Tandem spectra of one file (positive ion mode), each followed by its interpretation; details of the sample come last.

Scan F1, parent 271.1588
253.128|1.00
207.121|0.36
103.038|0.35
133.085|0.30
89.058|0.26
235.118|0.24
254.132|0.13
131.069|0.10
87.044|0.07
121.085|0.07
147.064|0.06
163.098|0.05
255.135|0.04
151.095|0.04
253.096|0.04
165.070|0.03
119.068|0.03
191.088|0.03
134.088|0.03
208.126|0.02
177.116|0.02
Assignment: Unassigned. RT = 114 s

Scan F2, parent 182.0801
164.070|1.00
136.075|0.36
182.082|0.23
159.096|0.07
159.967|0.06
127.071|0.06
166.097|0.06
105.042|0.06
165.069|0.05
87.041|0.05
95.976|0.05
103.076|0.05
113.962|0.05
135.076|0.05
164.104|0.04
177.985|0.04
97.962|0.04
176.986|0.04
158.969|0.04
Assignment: Ion C9H12NO3+, likely [M+H]+ of C9H11NO3; structure open. This scan alone may not settle the call. (p = 0.78). RT = 120 s.
Peak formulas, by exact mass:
  182.082: precursor
  164.070: C9H10NO2+ (loss of H2O)
  136.075: C8H10NO+ (loss of CH2O2)

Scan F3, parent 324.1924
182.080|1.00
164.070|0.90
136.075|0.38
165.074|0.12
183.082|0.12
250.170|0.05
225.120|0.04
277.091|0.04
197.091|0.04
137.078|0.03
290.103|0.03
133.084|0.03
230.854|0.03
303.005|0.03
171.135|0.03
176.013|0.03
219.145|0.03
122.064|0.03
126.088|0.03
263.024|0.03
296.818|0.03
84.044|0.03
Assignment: Tentative composition C16H26N3O4+. (p = 0.76). RT = 120 s.
Peak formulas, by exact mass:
  182.080: C9H12NO3+
  164.070: C9H10NO2+
  136.075: C8H10NO+

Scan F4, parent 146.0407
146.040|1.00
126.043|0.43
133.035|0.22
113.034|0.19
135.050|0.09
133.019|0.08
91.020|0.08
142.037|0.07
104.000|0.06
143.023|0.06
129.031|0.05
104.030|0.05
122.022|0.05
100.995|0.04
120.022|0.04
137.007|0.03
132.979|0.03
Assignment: Neutral losses: C2H2O to 104.030. RT = 113 s

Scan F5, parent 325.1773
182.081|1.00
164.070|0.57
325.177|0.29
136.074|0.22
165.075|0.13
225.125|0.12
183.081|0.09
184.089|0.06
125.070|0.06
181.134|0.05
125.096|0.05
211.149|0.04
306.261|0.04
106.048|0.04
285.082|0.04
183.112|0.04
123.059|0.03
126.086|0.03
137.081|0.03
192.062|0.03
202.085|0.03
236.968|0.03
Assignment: Tentative composition C16H25N2O5+. This scan alone may not settle the call. (p = 0.59). RT = 122 s.
Peak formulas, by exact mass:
  325.177: precursor
  183.081: C13H11O+
  182.081: C9H12NO3+
  164.070: C9H10NO2+
  125.096: C8H13O+
  125.070: C6H9N2O+

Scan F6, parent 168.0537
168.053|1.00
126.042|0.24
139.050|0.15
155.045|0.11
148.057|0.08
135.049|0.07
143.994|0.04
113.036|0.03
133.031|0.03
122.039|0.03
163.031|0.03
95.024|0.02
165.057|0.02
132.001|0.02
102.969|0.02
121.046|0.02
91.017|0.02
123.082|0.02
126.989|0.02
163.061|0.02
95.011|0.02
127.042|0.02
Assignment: Neutral losses: C2H2O to 126.042. Fragments with one fitting formula: 155.045 C6H7N2O3+, 95.024 C4H3N2O+. RT = 130 s

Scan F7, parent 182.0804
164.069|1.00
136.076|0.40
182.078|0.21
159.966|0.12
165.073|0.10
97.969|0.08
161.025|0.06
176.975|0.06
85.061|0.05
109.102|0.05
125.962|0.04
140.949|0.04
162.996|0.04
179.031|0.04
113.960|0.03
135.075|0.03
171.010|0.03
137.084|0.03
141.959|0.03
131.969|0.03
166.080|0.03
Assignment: The ion is C9H12NO3+. This scan alone may not settle the call. RT = 120 s

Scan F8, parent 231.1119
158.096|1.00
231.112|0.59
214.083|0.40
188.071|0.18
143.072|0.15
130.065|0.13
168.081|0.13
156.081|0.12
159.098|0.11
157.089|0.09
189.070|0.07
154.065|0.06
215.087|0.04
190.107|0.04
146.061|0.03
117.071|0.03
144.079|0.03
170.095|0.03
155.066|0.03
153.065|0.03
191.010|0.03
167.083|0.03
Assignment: [M+H]+ of C13H14N2O2, probably Tetrahydroharman-3-carboxylic acid, CC1NC(C(=O)O)Cc2c1[nH]c1ccccc21. (p = 0.72). RT = 130 s.
Possible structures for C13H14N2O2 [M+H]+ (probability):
  Tetrahydroharman-3-carboxylic acid, CC1NC(C(=O)O)Cc2c1[nH]c1ccccc21, p=0.72
  none of these, p=0.28
Peak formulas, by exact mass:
  231.112: precursor
  188.071: C11H10NO2+ (loss of C2H5N)
  168.081: C12H10N+ (loss of CH5NO2)
  158.096: C11H12N+ (loss of C2H3NO2)
  156.081: C11H10N+ (loss of C2H5NO2)
  154.065: C11H8N+ (loss of C2H7NO2)
  143.072: C10H9N+•
  130.065: C9H8N+ indolylmethyl (quinolinium)

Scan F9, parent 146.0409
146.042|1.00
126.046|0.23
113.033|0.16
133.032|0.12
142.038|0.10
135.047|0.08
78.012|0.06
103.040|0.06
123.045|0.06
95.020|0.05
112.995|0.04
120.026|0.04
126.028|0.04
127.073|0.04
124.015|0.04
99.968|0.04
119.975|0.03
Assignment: No annotation. RT = 111 s

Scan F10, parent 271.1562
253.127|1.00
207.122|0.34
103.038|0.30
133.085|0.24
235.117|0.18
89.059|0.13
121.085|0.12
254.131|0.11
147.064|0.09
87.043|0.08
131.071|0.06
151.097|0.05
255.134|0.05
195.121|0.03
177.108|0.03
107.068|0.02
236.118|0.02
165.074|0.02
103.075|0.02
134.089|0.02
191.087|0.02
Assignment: Fragments with one fitting formula: 131.071 C6H11O3+, 121.085 C5H13O3+. RT = 109 s

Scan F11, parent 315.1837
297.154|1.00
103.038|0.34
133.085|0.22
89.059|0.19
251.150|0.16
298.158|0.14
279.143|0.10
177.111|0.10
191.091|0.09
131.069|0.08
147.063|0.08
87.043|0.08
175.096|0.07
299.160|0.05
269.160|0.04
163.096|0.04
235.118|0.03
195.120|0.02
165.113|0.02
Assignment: Probably not a sample metabolite as such: magnesium adduct ion, MgC15H31O3S+. (p = 0.50). RT = 130 s

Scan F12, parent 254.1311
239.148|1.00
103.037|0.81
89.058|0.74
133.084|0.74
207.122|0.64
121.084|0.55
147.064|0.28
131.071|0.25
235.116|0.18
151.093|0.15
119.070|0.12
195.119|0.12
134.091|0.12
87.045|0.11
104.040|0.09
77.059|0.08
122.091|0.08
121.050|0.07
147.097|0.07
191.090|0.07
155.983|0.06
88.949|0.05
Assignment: Probably not a sample metabolite as such: magnesium adduct ion, MgC8H21N3O3Na+. (p = 0.52). RT = 108 s

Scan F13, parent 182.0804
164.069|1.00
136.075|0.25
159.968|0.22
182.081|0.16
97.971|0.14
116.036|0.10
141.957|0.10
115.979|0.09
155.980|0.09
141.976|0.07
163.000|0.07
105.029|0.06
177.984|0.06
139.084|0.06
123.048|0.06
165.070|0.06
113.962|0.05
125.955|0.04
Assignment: The ion is C9H12NO3+. This scan alone may not settle the call. RT = 121 s

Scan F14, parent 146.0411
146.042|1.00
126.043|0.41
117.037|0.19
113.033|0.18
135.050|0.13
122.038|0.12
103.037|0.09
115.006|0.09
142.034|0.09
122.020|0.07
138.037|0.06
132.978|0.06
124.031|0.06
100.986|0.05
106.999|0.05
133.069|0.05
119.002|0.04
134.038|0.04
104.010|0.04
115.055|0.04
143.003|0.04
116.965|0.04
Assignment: No annotation. RT = 113 s

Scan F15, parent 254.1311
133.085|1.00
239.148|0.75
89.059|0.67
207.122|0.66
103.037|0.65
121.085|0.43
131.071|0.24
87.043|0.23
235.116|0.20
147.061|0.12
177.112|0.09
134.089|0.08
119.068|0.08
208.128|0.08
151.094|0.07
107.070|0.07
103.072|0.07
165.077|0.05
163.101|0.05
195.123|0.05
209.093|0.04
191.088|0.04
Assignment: Unassigned. RT = 109 s

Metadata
Species: Homo sapiens
Mass spectrometer: maXis
Study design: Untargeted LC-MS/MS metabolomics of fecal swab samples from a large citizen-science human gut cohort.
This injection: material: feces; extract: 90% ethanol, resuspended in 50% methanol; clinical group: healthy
Data set: AmericanGut3K dataset
